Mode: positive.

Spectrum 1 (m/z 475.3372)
475.340 16 precursor
457.328 12 C24H45N2O6+ (loss of H2O)
311.221 41 C18H31O4+
293.241 5
293.211 49
271.201 13 C14H27N2O3+
259.202 5 C13H27N2O3+
211.132 6 C12H19O3+
196.170 5 C12H22NO+
189.124 7 C8H17N2O3+
165.128 4
151.112 7 C10H15O+
147.113 18 C6H15N2O2+
139.112 4
130.086 27 C6H12NO2+
128.107 5 C7H14NO+
128.071 10 C6H10NO2+
120.081 7 C8H10N+
110.097 5 C7H12N+
95.049 4
86.096 5 C5H12N+
84.081 100 C5H10N+
82.065 7 C5H8N+
81.070 6 C6H9+
79.054 4 C6H7+
70.065 10 C4H8N+
67.055 8 C5H7+
55.054 4
What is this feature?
Tentative composition C24H47N2O7+. Retention 274 s.

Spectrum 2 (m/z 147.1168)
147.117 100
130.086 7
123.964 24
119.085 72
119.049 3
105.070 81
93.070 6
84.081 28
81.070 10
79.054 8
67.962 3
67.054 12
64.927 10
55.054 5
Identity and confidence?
Precursor loses C2H4 to 119.085, C3H6 to 105.070, C5H8 to 79.054. Low-mass fragments fit 119.085 C9H11+, 105.070 C8H9+, 93.070 C7H9+, 81.070 C6H9+, 79.054 C6H7+, 67.054 C5H7+, 55.054 C4H7+. Retention 274 s.

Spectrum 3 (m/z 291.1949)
291.195 100 precursor
273.185 40 C18H25O2+ (loss of H2O)
245.128 42
166.086 61
149.096 26 C10H13O+
147.081 14 C10H11O+
146.060 98
145.101 27 C11H13+
135.080 19 C9H11O+
131.085 30 C10H11+
129.069 15 C10H9+
121.101 15 C9H13+
121.065 13 C8H9O+
119.086 29 C9H11+
109.065 56 C7H9O+
107.085 21 C8H11+
107.049 18 C7H7O+
105.070 29 C8H9+
95.085 24 C7H11+
95.049 24 C6H7O+
93.070 23 C7H9+
91.069 13
81.070 47 C6H9+
79.054 34 C6H7+
72.081 58
69.070 13 C5H9+
67.054 24 C5H7+
55.054 24 C4H7+
What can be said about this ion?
Ion formula C18H27O3+; adduct and structure open. Retention 275 s.

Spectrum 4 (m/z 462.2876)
277.217 3
189.112 6 C9H17O4+
150.058 100 C5H12NO2S+
133.032 41 C5H9O2S+
125.096 4 C8H13O+
107.085 2
104.053 49 C4H10NS+
102.055 8 C4H8NO2+
99.080 3
97.101 7 C7H13+
95.085 2
87.026 3
83.085 3
81.070 3
71.085 4
67.054 3
61.011 14 C2H5S+
56.050 29 C3H6N+
55.054 6 C4H7+
Best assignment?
Tentative composition C23H44NO6S+. Retention 275 s.

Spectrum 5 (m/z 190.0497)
190.050 58 precursor
162.055 100 C9H8NO2+ (loss of CO)
149.023 2
144.044 12 C9H6NO+ (loss of CH2O2)
116.049 10 C8H6N+ (loss of C2H2O3)
Which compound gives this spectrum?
Likely Kynurenic acid, O=C(O)c1cc(=O)c2ccccc2[nH]1 (C10H7NO3, [M+H]+). Likely class: Quinolines and derivatives. Retention 275 s.
Ranked candidates for C10H7NO3 [M+H]+: Kynurenic acid, O=C(O)c1cc(=O)c2ccccc2[nH]1 (0.79); 8-hydroxy-2-quinolinecarboxylic acid, O=C(O)c1ccc2cccc(O)c2n1 (0.05); other (0.16)

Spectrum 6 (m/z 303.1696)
303.170 8 precursor
257.128 12 C15H17N2O2+ (loss of C2H6O)
229.133 4
180.102 100 C10H14NO2+
162.091 2
138.091 8 C8H12NO+
136.112 2
134.096 2
124.076 32 C7H10NO+
121.089 7
120.081 9 C8H10N+
110.096 2
96.081 6 C6H10N+
93.070 2
81.070 2
79.054 2
What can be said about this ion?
Tentative composition C17H23N2O3+. Retention 276 s.

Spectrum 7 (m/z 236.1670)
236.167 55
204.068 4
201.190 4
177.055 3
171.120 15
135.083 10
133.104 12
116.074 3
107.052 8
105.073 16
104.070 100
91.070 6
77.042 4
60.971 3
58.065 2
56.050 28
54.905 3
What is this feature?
Tentative formulas, best first: C11H26NO2S+ (score 0.50, explains 73%). Top candidate: [M+H]+ of C11H25NO2S. If C11H26NO2S+: fragment formulas: 171.120 C10H19S+, 135.083 C6H15OS+, 133.104 C7H17S+, 107.052 C4H11OS+, 104.070 C4H10NO2+, 56.050 C3H6N+. Retention 276 s.

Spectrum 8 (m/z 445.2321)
445.232 39 precursor
267.170 46 C14H23N2O3+
250.143 60 C14H20NO3+
249.160 4
179.070 15 C10H11O3+
137.060 100 C8H9O2+
72.081 70 C4H10N+
Which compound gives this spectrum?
Tentatively JBIR-94, COc1cc(CCC(=O)NCCCCNC(=O)CCc2ccc(O)c(OC)c2)ccc1O (C24H32N2O6, [M+H]+). Likely class: Phenols. Retention 277 s.
Ranked candidates for C24H32N2O6 [M+H]+: JBIR-94, COc1cc(CCC(=O)NCCCCNC(=O)CCc2ccc(O)c(OC)c2)ccc1O (0.69); other (0.31)

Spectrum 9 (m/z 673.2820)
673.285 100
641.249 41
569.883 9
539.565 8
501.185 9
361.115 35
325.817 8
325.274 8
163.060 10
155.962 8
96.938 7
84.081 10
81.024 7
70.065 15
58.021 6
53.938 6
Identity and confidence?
Tentative composition C34H42N4NaO9+. A better scan would help confirm this. Retention 277 s.

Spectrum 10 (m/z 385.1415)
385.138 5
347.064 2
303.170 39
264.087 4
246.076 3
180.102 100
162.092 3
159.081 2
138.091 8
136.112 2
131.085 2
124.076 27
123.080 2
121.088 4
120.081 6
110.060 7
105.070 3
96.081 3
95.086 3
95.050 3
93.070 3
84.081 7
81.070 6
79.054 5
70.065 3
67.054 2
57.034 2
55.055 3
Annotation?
Low-mass fragments fit 138.091 C8H12NO+, 124.076 C7H10NO+, 120.081 C8H10N+, 110.060 C6H8NO+, 84.081 C5H10N+, 81.070 C6H9+. Tentative formulas, best first: C17H25N2O6S+ (score 0.23, explains 100%). Retention 277 s.

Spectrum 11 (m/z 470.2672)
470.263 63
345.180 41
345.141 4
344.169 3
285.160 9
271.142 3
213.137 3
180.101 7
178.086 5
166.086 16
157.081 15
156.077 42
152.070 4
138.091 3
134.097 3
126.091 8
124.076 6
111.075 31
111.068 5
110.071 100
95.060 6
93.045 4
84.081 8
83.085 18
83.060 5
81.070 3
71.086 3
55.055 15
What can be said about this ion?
Low-mass fragments fit 156.077 C6H10N3O2+, 126.091 C7H12NO+, 124.076 C7H10NO+, 110.071 C5H8N3+, 95.060 C5H7N2+, 84.081 C5H10N+, 83.085 C6H11+, 83.060 C4H7N2+, 55.055 C4H7+. Commonly read as 110.071 (histidine immonium), though other structures fit. Retention 278 s.

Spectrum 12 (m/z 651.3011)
651.304 14 precursor
619.275 100 C33H39N4O8+ (loss of CH4O)
601.263 10 C33H37N4O7+ (loss of CH6O2)
510.223 16 C27H32N3O7+
478.197 51 C26H28N3O6+
385.140 20 C20H21N2O6+
371.159 15 C20H23N2O5+
369.144 7 C20H21N2O5+
339.133 41 C19H19N2O4+
338.125 11 C19H18N2O4+•
337.117 44 C19H17N2O4+
313.117 9 C17H17N2O4+
310.131 11 C18H18N2O3+•
309.123 23 C18H17N2O3+
297.123 39 C17H17N2O3+
279.112 62 C17H15N2O2+
265.134 14 C17H17N2O+
263.118 9 C17H15N2O+
251.118 8 C16H15N2O+
239.118 10 C15H15N2O+
238.111 7
176.070 11 C10H10NO2+
174.055 12 C10H8NO2+
166.086 38 C9H12NO2+
164.070 11 C9H10NO2+
140.071 18 C7H10NO2+
136.076 9 C8H10NO+
122.060 11 C7H8NO+
Annotation?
C34H43N4O9+; most likely C34H42N4O9 as [M+H]+. No structure assigned. Likely class: Tetrapyrroles and derivatives. Retention 278 s.
Ranked candidates for C34H42N4O9 [M+H]+: COC(=O)C1C(=O)c2c([nH]c(CC3NC(=O)C(C)=C3CCO)c2C)C1c1[nH]c(CC2NC(=O)C(CCO)=C2C)c(C)c1CCC(=O)O (in silico) (0.06); COC(=O)C1C(=O)c2c([nH]c(Cc3[nH]c(C=O)c(C)c3CCO)c2C)C1c1[nH]c(CC2NC(=O)C(CO)C2C)c(C)c1CCC(=O)O (in silico) (0.04); other (0.90)

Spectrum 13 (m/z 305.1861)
305.185 18 precursor
287.139 3
245.165 12 C15H21N2O+ (loss of C2H4O2)
245.127 2
181.105 2
180.102 100 C10H14NO2+
168.102 4
166.086 21 C9H12NO2+
162.091 5 C10H12NO+
138.091 16 C8H12NO+
124.076 13 C7H10NO+
121.089 7
120.081 11 C8H10N+
110.096 2
109.064 2
108.081 11 C7H10N+
107.085 3
105.070 3
96.081 2
95.085 15 C7H11+
95.049 5 C6H7O+
93.070 4 C7H9+
91.054 2
81.070 5 C6H9+
79.054 3
69.070 4
67.054 11 C5H7+
55.054 3
Annotation?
Tentative composition C17H25N2O3+. A better scan would help confirm this. Retention 279 s.

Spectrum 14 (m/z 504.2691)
504.268 100 precursor
433.963 4
405.398 3
370.138 3
264.030 4
231.292 4
156.076 26 C6H10N3O2+
110.071 97 C5H8N3+
107.085 4
97.064 5 C6H9O+
95.060 10 C5H7N2+
93.045 5 C5H5N2+
91.974 3
91.064 5
84.081 3
83.060 8 C4H7N2+
79.054 4 C6H7+
75.932 3
69.070 11 C5H9+
67.054 5 C5H7+
Identity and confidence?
Tentative composition C26H38N3O7+. This ion alone may not settle the call. Retention 283 s.

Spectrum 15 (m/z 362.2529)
309.206 87 C18H29O4+ (loss of 2 H2O + NH3)
291.195 100 C18H27O3+ (loss of H9NO3)
273.185 22 C18H25O2+ (loss of H11NO4)
189.112 22 C9H17O4+
173.118 38 C9H17O3+
145.101 19 C11H13+
137.096 44 C9H13O+
125.096 19 C8H13O+
123.080 28 C8H11O+
121.101 36 C9H13+
119.086 24 C9H11+
109.101 26 C8H13+
109.065 25 C7H9O+
107.085 28 C8H11+
105.070 30 C8H9+
97.101 22 C7H13+
97.065 28 C6H9O+
95.085 35 C7H11+
95.049 25 C6H7O+
93.070 39 C7H9+
91.054 33 C7H7+
83.085 23 C6H11+
83.049 17 C5H7O+
81.070 78 C6H9+
79.054 50 C6H7+
69.070 41 C5H9+
67.054 40 C5H7+
55.054 35 C4H7+
Which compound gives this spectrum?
[M+NH4]+ of C18H32O6; a weak lead is delta14-9-PhytoF, CCC(O)C=CC(O)C1CC(O)C(CCCCCCCC(=O)O)O1 or something close to it. Retention 284 s.
Ranked candidates for C18H32O6 [M+NH4]+: delta14-10-PhytoF, CCC(O)C=CC1OC(C(O)CCCCCCCC(=O)O)CC1O (0.12); delta14-9-PhytoF, CCC(O)C=CC(O)C1CC(O)C(CCCCCCCC(=O)O)O1 (0.06); FA 18:2+4O, CCC(O)C1CC(O)C(C=CC(O)CCCCCCCC(=O)O)O1 (0.06); delta10-13-PhytoF, CCC1OC(C(O)C=CC(O)CCCCCCCC(=O)O)CC1O (0.05); other (0.71)

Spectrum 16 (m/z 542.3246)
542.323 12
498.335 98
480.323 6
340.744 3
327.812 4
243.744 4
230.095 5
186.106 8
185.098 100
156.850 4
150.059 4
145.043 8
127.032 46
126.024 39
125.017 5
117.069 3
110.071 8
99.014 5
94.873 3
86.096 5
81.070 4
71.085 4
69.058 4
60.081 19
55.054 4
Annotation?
Precursor loses CO2 to 498.335. Low-mass fragments fit 110.071 C5H8N3+, 86.096 C5H12N+, 60.081 C3H10N+. Retention 284 s.

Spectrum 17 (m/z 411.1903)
411.190 8 precursor
309.132 3
291.132 2
265.154 22 C14H21N2O3+
261.122 3
248.127 2
235.144 28 C13H19N2O2+ (piece *NCCCCNC(=O)C=Cc1ccc(O)cc1)
218.118 4 C13H16NO2+ (piece *CCCCNC(=O)C=Cc1ccc(O)cc1)
177.054 100 C10H9O3+ feruloyl acylium
149.060 6 C9H9O2+
147.044 58 C9H7O2+ coumaroyl acylium
145.028 60 C9H5O2+
135.044 2
119.049 12 C8H7O+ (piece *C=Cc1ccc(O)cc1)
117.033 21 C8H5O+
89.107 4
89.038 6 C7H5+
72.081 5 C4H10N+
70.065 7 C4H8N+
Which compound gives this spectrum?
Likely COc1cc(C=CC(=O)NCCCCNC(=O)C=Cc2ccc(O)cc2)ccc1O (C23H26N2O5, [M+H]+). Likely class: Cinnamic acids and derivatives. Retention 285 s.
Ranked candidates for C23H26N2O5 [M+H]+: COc1cc(C=CC(=O)NCCCCNC(=O)C=Cc2ccc(O)cc2)ccc1O (0.73); Coumaroyl feruloylputrescine, COc1cc(C=CC(=O)N(CCCCN)C(=O)C=Cc2ccc(O)cc2)ccc1O (0.04); other (0.23)

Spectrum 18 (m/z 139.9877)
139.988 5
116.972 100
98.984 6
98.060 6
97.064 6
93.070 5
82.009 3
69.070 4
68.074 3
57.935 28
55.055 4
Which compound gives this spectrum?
Reads as inorganic or metal-containing ion. Retention 286 s.

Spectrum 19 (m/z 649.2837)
649.282 11 precursor
617.260 100 C33H37N4O8+ (loss of CH4O)
599.247 8 C33H35N4O7+ (loss of CH6O2)
477.185 7
476.181 15 C26H26N3O6+
418.175 22 C24H24N3O4+
417.167 15
345.144 7 C18H21N2O5+
313.117 10 C17H17N2O4+
305.149 67 C16H21N2O4+
287.139 24 C16H19N2O3+
271.109 7
265.154 36 C14H21N2O3+
231.065 10 C13H11O4+
227.118 15 C14H15N2O+
206.885 6
206.082 8 C11H12NO3+
204.066 19 C11H10NO3+
177.054 54 C10H9O3+
176.071 10 C10H10NO2+
174.054 13 C10H8NO2+
172.039 13 C10H6NO2+
167.070 7 C9H11O3+
145.028 30 C9H5O2+
140.070 18 C7H10NO2+
122.060 12 C7H8NO+
107.049 8 C7H7O+
84.080 7 C5H10N+
Annotation?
Tentative composition C34H41N4O9+. Retention 288 s.

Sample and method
Organism: Mus musculus
Acquired on: Q Exactive
Study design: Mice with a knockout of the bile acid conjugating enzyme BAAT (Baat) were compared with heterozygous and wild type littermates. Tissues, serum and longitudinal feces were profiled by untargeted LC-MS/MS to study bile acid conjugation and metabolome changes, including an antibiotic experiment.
This injection: extract: 70% methanol; material: cecum
Data set: BAAT knockout mouse metabolome
Tags: Mouse, bile acid, BAAT
Accession: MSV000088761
